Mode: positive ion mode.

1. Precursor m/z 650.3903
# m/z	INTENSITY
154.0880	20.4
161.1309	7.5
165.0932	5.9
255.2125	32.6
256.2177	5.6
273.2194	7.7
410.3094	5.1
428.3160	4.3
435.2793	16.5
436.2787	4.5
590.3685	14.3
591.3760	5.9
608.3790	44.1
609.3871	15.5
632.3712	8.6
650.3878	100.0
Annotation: Tentative composition C35H56NO10+. Estimated probability 0.74. It comes off at 4.5 min.
Annotated peaks: 650.3878 C35H56NO10+ precursor; 609.3871 C33H55NO9+•; 608.3790 C33H54NO9+ loss of C2H2O; 591.3760 C33H53NO8+•; 590.3685 C33H52NO8+ loss of C2H4O2; 428.3160 C27H42NO3+; 410.3094 C27H40NO2+; 255.2125 C19H27+

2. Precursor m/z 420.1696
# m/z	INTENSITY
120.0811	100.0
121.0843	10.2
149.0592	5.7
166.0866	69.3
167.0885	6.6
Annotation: Low-mass fragments fit 120.0811 C8H10N+. Often a marker: 120.0811 (phenylalanine immonium); isomers are possible. It comes off at 0.5 min.

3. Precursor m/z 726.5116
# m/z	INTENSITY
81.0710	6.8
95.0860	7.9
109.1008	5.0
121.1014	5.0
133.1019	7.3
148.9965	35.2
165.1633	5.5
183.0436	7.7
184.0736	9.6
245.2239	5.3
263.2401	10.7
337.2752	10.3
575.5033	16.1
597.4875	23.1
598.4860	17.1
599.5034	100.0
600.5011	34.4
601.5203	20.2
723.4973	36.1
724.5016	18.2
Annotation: Low-mass fragments fit 133.1019 C10H13+, 121.1014 C9H13+, 95.0860 C7H11+, 81.0710 C6H9+. It comes off at 9.7 min.

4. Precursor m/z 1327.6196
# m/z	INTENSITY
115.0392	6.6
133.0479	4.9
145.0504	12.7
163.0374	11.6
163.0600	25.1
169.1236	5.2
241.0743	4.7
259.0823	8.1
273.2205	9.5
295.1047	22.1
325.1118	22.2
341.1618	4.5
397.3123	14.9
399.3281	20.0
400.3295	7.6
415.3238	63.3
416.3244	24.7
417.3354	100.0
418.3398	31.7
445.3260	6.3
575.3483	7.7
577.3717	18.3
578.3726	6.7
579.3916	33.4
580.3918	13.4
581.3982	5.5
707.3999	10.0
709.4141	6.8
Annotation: Low-mass fragments fit 169.1236 C10H17O2+, 115.0392 C5H7O3+. It comes off at 4.5 min.

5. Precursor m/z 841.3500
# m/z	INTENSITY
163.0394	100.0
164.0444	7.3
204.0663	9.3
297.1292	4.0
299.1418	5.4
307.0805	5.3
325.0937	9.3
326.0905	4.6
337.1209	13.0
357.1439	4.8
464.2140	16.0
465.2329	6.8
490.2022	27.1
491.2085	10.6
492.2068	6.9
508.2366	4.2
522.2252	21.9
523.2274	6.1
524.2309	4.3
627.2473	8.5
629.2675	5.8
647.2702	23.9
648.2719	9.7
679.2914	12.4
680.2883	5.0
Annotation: Tentative composition C41H53N4O15+. This scan alone may not settle the call. Estimated probability 0.69. It comes off at 4.2 min.
Ranked candidates for C41H52N4O15 [M+H]+: COC(=O)C1C(=O)c2c([nH]c(Cc3[nH]c(C=O)c(C)c3CCOC3OC(CO)C(O)C(O)C3O)c2C)C1c1[nH]c(CC2NC(=O)C(C(O)CO)=C2C)c(C)c1CCC(=O)O: 0.17; not listed: 0.83
Annotated peaks: 627.2473 C33H39O12+; 522.2252 C28H32N3O7+; 464.2140 C20H34NO11+; 299.1418 C17H19N2O3+; 204.0663 C11H10NO3+; 163.0394 C9H7O3+

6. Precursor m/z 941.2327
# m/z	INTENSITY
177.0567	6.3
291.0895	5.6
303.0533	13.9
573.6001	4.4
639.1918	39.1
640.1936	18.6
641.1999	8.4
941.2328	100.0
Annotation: [M+Na]+ of C42H46O23; a weak lead is CC1OC(OCC2OC(Oc3c(-c4ccc(O)c(O)c4)oc4cc(O)cc(O)c4c3=O)C(OC3OC(COC(=O)C=Cc4ccc(O)cc4)C(O)C(O)C3O)C(O)C2O)C(O)C(O)C1O or something close to it. Estimated probability 0.52. It comes off at 4.1 min.
Ranked candidates for C42H46O23 [M+Na]+: COc1cc(C=CC(=O)OCC2(O)COC(OC3C(Oc4c(-c5ccc(O)c(O)c5)oc5cc(O)cc(O)c5c4=O)OC(COC4OC(C)C(O)C(O)C4O)C(O)C3O)C2O)ccc1O: 0.07; CC1OC(OCC2OC(Oc3c(-c4ccc(O)c(O)c4)oc4cc(O)cc(O)c4c3=O)C(OC3OC(COC(=O)C=Cc4ccc(O)cc4)C(O)C(O)C3O)C(O)C2O)C(O)C(O)C1O: 0.03; not listed: 0.90

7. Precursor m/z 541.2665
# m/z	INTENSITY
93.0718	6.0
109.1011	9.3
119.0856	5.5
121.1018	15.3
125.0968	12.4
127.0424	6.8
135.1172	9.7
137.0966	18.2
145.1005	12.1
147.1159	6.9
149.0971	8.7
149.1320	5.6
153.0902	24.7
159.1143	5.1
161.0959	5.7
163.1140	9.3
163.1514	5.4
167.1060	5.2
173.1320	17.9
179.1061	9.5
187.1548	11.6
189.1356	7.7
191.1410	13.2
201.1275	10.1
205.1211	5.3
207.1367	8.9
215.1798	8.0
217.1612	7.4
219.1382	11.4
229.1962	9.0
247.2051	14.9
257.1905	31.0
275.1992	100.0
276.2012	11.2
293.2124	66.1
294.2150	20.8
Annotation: Ion formula C27H41O11+; adduct and structure open. Estimated probability 0.98. It comes off at 4.9 min.
Annotated peaks: 293.2124 C18H29O3+; 257.1905 C18H25O+; 247.2051 C17H27O+; 229.1962 C17H25+; 219.1382 C14H19O2+; 215.1798 C16H23+; 201.1275 C14H17O+; 173.1320 C13H17+; 161.0959 C11H13O+; 149.0971 C10H13O+; 137.0966 C9H13O+; 135.1172 C10H15+; 125.0968 C8H13O+; 121.1018 C9H13+; 119.0856 C9H11+; 109.1011 C8H13+

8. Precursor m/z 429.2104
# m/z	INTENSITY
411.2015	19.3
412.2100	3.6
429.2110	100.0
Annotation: Likely formula C19H34O9 ([M+Na]+, ion C19H34NaO9+). This scan alone may not settle the call. Estimated probability 0.76. It comes off at 3.2 min.
Annotated peaks: 429.2110 C19H34NaO9+ precursor; 411.2015 C19H32NaO8+ loss of H2O

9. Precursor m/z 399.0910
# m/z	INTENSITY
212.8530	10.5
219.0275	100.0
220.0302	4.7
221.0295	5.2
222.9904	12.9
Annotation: Losses from the precursor: C6H12O6 to 219.0275. Tentative formulas, best first: C11H20N4O10P+, score 0.10. It comes off at 0.2 min.

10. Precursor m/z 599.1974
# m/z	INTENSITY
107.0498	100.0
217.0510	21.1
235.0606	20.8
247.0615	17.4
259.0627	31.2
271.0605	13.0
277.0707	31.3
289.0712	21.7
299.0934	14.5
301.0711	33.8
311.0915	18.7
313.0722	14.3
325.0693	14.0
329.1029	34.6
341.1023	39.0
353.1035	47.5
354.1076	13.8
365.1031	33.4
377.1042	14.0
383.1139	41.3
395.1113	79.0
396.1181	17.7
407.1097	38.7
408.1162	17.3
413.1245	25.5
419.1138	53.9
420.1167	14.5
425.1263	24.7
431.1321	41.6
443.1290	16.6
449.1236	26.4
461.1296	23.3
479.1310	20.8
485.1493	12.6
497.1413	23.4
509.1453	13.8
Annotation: [M+H]+ of C27H34O15, probably Phloretin + C-Hex, C-Hex, O=C(CCc1ccc(O)cc1)c1c(O)c(C2OC(CO)C(O)C(O)C2O)c(O)c(C2OC(CO)C(O)C(O)C2O)c1O. Class: Linear 1,3-diarylpropanoids. Estimated probability 0.76. It comes off at 3.8 min.
Ranked candidates for C27H34O15 [M+H]+: Phloretin + C-Hex, C-Hex, O=C(CCc1ccc(O)cc1)c1c(O)c(C2OC(CO)C(O)C(O)C2O)c(O)c(C2OC(CO)C(O)C(O)C2O)c1O: 0.76; O=C(CCc1cc(C2OC(CO)C(O)C(O)C2O)c(O)c(C2OC(CO)C(O)C(O)C2O)c1)c1c(O)cc(O)cc1O: 0.04; not listed: 0.20
Annotated peaks: 509.1453 C27H25O10+ loss of H10O5; 485.1493 C18H29O15+; 461.1296 C19H25O13+; 449.1236 C25H21O8+; 419.1138 C24H19O7+; 341.1023 C19H17O6+; 329.1029 C18H17O6+; 313.0722 C17H13O6+; 311.0915 C18H15O5+; 301.0711 C16H13O6+; 299.0934 C17H15O5+; 289.0712 C15H13O6+; 277.0707 C14H13O6+; 271.0605 C15H11O5+; 259.0627 C14H11O5+; 247.0615 C13H11O5+; 235.0606 C12H11O5+; 217.0510 C12H9O4+; 107.0498 C7H7O+ hydroxybenzyl

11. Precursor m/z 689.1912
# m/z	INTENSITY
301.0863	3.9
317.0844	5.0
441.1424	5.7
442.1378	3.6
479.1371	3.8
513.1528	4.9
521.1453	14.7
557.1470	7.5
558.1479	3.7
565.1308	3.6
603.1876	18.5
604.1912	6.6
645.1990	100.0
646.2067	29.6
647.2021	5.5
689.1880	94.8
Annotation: Likely formula C27H38O19 ([M+Na]+, ion C27H38NaO19+). Estimated probability 0.80. It comes off at 3.2 min.
Annotated peaks: 689.1880 C27H38NaO19+ precursor; 645.1990 C26H38NaO17+ loss of CO2; 557.1470 C22H30NaO15+; 441.1424 C20H25O11+; 317.0844 C11H18NaO9+

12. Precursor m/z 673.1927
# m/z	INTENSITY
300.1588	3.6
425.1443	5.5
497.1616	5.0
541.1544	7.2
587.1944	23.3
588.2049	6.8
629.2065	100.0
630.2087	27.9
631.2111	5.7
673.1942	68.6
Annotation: Losses from the precursor: CO2 to 629.2065, C3H2O3 to 587.1944. It comes off at 3.3 min.

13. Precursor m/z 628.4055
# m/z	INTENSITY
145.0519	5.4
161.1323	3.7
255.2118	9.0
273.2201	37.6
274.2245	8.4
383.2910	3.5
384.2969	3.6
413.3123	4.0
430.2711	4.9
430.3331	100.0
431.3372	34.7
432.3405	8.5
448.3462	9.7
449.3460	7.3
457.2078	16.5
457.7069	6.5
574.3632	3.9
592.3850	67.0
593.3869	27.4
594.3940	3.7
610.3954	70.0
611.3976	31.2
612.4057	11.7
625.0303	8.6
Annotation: Losses from the precursor: H2O to 610.3954, 2 H2O to 592.3850. It comes off at 3.8 min.

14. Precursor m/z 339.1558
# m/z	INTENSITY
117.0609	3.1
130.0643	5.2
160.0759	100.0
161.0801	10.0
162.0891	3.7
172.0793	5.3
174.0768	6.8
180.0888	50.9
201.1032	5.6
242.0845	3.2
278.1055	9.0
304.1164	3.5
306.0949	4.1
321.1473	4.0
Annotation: Likely formula C16H22N2O6 ([M+H]+, ion C16H23N2O6+). This scan alone may not settle the call. Estimated probability 0.89. It comes off at 0.5 min.
Ranked candidates for C16H22N2O6 [M+H]+: Oc1ccc2[nH]cc(CCNCC3(O)OCC(O)C(O)C3O)c2c1: 0.09; OCC1OC(O)C(NCCc2c[nH]c3ccc(O)cc23)C(O)C1O (in silico): 0.03; OCC1OC(NCCc2c[nH]c3ccc(O)cc23)C(O)C(O)C1O (in silico): 0.03; not listed: 0.85
Annotated peaks: 201.1032 C12H13N2O+; 174.0768 C7H12NO4+; 160.0759 C10H10NO+

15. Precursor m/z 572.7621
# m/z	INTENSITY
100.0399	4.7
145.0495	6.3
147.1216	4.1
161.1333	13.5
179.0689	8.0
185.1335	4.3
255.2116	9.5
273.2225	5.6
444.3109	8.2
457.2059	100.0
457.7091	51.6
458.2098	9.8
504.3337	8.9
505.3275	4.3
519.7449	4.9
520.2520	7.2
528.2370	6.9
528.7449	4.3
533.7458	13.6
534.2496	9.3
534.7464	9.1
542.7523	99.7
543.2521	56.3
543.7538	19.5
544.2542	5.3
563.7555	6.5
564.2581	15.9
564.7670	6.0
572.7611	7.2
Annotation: Losses from the precursor: CH2O to 542.7523. Low-mass fragments fit 161.1333 C12H17+. It comes off at 4.2 min.

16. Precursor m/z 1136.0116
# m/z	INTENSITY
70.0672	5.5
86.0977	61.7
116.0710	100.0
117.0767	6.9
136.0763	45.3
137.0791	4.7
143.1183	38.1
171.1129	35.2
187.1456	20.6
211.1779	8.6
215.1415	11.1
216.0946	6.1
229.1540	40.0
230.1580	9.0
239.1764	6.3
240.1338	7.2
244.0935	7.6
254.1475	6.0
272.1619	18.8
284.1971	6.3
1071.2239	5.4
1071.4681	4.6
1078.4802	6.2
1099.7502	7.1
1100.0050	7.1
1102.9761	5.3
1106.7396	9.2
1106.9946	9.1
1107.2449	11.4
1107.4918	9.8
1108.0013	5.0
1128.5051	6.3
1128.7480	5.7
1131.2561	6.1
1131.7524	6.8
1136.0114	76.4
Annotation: Low-mass fragments fit 116.0710 C5H10NO2+, 86.0977 C5H12N+. Often a marker: 86.0977 (leucine or isoleucine immonium); isomers are possible. It comes off at 5.3 min.

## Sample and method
Source given for the study: food metagenome
Acquired on: maXis
Preparation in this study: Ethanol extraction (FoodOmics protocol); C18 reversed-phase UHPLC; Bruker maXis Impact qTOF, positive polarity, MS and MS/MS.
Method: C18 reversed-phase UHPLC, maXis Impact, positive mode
Material: tomato
Extract: ethanol
Project: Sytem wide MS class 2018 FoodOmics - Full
